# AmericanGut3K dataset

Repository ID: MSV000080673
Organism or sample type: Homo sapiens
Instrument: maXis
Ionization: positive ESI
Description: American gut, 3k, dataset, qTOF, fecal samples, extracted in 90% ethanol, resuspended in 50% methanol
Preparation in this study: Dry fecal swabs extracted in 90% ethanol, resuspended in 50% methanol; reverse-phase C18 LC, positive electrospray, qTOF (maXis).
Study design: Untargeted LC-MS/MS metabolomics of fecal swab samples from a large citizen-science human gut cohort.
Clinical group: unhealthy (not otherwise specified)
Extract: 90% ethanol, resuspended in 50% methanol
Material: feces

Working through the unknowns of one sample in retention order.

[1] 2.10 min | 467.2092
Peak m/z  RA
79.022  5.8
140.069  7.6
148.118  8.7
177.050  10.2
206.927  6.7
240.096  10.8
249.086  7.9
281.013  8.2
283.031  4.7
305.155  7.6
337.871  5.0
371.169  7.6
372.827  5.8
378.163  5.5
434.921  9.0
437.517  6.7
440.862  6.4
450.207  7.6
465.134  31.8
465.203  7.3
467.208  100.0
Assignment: Best ion formula, uncertain: C18H36NaO12+. This ion alone may not settle the call.

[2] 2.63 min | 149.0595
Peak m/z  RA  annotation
77.035  5.4
93.069  12.6  C7H9+
108.052  13.8
121.040  5.4
121.064  57.6  C8H9O+
123.048  4.0
141.961  8.4
149.059  100.0  C9H9O2+ (precursor)
Assignment: C9H9O2+; most likely C9H8O2 as [M+H]+. No structure assigned. (p = 0.84)

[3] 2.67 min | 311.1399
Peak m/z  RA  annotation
84.076  4.4
89.061  6.4
99.083  6.0
107.048  8.1  C7H7O+
108.051  5.8
117.077  6.0
118.060  4.6
130.065  100.0  C9H8N+
131.065  5.4
138.046  5.4
146.061  4.6
151.034  4.8
153.047  4.6
159.090  4.6  C10H11N2+
188.074  33.5
195.124  4.8
205.097  36.2  C11H13N2O2+
206.097  17.8  C15H12N+
217.083  4.4
218.097  7.5  C16H12N+
220.113  4.6
233.079  5.2
234.091  18.0  C16H12NO+
235.095  6.0
248.105  6.2  C17H14NO+
253.142  9.1
265.143  5.6
282.034  6.8
286.893  5.2
288.209  5.4
290.700  4.8
291.069  7.2
294.113  78.7  C18H16NO3+
295.119  6.8
309.155  10.4
311.139  26.5  C18H19N2O3+ (precursor)
Assignment: [M+H]+ of C18H18N2O3; a weak lead is O=C(O)C(Cc1c[nH]c2ccccc12)NCc1ccc(O)cc1 or something close to it. (p = 0.51).
Chance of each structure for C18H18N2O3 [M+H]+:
- O=C(O)C(Cc1c[nH]c2ccccc12)NCc1ccc(O)cc1 30%
- not listed 70%

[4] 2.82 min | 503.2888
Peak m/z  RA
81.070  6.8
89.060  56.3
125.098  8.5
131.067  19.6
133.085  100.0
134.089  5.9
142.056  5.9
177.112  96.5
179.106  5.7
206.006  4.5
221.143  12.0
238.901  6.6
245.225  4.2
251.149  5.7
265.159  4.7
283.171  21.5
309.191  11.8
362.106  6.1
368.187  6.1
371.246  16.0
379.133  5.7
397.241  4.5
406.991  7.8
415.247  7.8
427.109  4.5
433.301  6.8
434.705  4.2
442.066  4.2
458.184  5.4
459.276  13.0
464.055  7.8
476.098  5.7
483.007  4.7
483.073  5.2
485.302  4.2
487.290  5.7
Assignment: Precursor loses C5H8O4 to 371.246. Small ions: 89.060 C4H9O2+, 81.070 C6H9+.

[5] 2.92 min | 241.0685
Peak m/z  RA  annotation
85.099  1.7
117.052  2.4
139.107  2.2
158.941  1.8
159.065  9.9  C7H11O4+
160.069  1.4
176.044  1.8
181.047  30.2  C7H10NaO4+
182.051  1.8
183.109  1.5
188.920  2.5
199.060  2.1  C9H11O5+
199.096  1.9
202.999  2.2
205.121  2.5
205.190  2.4
219.089  1.4
224.874  2.2
241.069  100.0  C9H14NaO6+ (precursor)
Assignment: [M+Na]+ of C9H14O6, probably triacetin, CC(=O)OCC(COC(C)=O)OC(C)=O. Class: Glycerolipids. A better scan would help confirm this. (p = 0.84).
Chance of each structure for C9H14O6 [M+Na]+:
- triacetin, CC(=O)OCC(COC(C)=O)OC(C)=O 84%
- not listed 16%

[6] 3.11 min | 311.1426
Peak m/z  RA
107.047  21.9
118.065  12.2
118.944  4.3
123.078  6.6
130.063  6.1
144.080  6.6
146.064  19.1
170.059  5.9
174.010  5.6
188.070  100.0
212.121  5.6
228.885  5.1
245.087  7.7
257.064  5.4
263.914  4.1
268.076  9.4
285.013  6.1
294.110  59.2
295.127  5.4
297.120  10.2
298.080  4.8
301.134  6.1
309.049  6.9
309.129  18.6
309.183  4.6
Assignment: Small ions: 144.080 C10H10N+, 118.065 C8H8N+.

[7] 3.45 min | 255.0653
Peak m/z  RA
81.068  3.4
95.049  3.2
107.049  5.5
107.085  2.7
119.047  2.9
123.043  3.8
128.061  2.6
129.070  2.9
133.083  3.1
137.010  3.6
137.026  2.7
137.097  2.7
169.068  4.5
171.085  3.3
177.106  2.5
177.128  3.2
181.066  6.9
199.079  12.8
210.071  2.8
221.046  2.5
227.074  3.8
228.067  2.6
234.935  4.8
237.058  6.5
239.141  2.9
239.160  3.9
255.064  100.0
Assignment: C15H11O4+; most likely C15H10O4 as [M+H]+. No structure assigned.

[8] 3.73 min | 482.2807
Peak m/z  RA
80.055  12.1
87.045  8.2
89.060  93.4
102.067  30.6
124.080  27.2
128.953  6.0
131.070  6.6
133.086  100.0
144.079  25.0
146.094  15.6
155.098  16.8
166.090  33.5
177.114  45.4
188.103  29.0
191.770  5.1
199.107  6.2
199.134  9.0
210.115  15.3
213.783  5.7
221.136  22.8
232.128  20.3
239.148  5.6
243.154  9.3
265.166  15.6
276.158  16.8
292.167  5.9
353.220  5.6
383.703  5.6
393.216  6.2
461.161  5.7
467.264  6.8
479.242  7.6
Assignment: Small ions: 131.070 C6H11O3+, 89.060 C4H9O2+, 87.045 C4H7O2+.

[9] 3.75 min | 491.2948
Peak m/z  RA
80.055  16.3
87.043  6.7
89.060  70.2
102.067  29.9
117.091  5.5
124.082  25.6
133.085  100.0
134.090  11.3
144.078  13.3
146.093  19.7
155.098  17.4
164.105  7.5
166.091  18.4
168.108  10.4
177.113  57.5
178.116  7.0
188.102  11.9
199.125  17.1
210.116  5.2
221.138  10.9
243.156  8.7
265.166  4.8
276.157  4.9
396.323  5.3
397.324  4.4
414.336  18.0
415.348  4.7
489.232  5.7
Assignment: Small ions: 89.060 C4H9O2+, 87.043 C4H7O2+.

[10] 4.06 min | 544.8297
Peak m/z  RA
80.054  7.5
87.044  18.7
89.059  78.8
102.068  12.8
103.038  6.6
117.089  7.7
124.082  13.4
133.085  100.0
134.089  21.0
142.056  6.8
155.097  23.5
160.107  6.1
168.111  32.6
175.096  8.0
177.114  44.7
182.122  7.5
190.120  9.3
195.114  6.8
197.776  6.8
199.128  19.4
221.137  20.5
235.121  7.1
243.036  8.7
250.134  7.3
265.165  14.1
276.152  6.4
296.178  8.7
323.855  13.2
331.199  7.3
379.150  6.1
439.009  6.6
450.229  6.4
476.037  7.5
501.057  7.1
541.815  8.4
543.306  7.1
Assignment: Small ions: 89.059 C4H9O2+, 87.044 C4H7O2+.

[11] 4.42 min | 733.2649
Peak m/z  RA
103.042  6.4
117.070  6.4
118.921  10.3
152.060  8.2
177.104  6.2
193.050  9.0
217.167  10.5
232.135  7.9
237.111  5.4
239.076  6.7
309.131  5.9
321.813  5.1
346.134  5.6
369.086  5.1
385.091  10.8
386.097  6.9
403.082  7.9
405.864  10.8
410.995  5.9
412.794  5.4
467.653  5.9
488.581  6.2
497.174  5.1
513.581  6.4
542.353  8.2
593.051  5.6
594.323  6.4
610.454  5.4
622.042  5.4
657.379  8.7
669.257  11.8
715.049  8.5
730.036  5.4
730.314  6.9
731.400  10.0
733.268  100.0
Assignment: Best ion formula, uncertain: C34H46NaO16+. A better scan would help confirm this.

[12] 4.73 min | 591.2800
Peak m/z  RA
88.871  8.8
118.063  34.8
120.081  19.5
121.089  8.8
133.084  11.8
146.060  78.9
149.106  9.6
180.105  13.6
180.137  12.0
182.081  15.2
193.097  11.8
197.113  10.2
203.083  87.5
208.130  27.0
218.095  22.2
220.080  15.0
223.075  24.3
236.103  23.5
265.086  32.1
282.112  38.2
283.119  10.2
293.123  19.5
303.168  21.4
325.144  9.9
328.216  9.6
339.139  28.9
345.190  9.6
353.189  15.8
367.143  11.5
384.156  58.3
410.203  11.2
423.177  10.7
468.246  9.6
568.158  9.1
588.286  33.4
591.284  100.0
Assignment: Small ions: 149.106 C9H13N2+, 120.081 C8H10N+.

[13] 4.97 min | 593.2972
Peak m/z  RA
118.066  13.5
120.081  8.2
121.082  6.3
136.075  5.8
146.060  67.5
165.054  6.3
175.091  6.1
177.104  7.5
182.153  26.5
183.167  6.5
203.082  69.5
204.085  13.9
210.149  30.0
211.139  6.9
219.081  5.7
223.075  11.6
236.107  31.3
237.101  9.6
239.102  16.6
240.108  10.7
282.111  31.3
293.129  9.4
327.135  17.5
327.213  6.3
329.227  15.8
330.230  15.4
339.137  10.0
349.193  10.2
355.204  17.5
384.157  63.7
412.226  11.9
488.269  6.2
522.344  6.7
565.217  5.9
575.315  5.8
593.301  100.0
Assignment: Small ions: 120.081 C8H10N+, 118.066 C8H8N+.

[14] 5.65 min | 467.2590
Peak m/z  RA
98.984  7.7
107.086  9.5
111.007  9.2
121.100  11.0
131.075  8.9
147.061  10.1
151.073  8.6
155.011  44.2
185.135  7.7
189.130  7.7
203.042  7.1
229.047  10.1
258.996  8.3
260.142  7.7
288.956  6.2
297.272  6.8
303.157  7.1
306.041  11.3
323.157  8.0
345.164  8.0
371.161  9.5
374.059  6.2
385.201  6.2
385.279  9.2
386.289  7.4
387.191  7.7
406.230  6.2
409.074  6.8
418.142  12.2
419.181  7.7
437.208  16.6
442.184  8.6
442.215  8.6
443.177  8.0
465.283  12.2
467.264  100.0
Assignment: Small ions: 121.100 C9H13+, 111.007 C5H3O3+, 107.086 C8H11+.

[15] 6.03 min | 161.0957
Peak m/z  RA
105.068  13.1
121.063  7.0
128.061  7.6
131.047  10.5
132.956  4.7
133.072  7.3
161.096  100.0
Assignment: The ion is C11H13O+. A better scan would help confirm this.
